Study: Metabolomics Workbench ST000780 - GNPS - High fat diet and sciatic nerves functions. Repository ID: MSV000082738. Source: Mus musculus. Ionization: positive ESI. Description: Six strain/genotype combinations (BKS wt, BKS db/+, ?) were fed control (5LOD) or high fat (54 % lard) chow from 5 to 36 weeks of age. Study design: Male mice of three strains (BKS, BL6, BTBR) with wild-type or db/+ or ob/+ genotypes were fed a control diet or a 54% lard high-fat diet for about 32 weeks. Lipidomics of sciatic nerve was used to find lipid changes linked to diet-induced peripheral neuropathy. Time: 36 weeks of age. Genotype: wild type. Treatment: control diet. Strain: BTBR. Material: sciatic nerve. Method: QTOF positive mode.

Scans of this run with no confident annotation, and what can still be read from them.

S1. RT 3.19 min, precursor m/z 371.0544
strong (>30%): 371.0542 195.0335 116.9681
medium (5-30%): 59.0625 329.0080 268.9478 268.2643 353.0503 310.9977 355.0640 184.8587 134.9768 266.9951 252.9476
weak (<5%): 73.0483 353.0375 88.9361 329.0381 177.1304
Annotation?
Likely metal adduct ion. This scan alone may not settle the call. Estimated probability 0.75.

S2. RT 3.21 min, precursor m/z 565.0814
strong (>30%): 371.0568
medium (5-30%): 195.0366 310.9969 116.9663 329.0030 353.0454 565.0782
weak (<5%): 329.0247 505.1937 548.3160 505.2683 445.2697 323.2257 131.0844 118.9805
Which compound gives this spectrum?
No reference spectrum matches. Tentative formulas, best first: C16H27N2O16P2+ (score 0.27, explains 76%).

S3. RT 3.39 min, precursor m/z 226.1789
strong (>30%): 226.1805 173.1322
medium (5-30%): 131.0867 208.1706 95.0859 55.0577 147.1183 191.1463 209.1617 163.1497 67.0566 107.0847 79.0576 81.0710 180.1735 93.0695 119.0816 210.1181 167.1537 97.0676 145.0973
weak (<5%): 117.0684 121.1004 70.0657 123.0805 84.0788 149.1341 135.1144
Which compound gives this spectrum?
Best ion formula, uncertain: C13H24NO2+.

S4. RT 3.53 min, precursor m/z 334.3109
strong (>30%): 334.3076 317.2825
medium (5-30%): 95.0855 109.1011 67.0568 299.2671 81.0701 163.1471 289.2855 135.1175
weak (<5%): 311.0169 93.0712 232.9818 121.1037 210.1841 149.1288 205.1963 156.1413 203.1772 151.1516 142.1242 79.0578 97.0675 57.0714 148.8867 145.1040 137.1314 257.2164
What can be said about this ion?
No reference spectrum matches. Formula: undetermined. By mass alone: 109.1011 C8H13+, 95.0855 C7H11+, 81.0701 C6H9+.

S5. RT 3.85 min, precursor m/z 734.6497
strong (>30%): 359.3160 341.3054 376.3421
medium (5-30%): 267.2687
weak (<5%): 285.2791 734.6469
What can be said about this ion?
A weak lead: MG 18:0, C21H42O4, [2M+NH4]+. This ion alone may not settle the call. Estimated probability 0.59.

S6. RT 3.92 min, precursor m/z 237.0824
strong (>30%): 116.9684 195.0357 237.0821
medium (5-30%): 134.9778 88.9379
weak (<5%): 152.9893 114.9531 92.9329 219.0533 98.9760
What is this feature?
Likely calcium adduct ion: CaC8H21O3S+. Estimated probability 0.93.

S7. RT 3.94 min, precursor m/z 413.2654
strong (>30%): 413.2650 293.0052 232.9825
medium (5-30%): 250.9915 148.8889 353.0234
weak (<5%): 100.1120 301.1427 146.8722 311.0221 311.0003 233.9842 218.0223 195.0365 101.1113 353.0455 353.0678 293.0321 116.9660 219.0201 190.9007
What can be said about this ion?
Best ion formula, uncertain: C24H38NaO4+.

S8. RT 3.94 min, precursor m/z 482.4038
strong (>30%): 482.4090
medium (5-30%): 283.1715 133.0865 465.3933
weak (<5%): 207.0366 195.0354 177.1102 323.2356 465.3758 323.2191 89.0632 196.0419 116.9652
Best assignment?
Composition C25H56NO7+; not identified further. This scan alone may not settle the call.
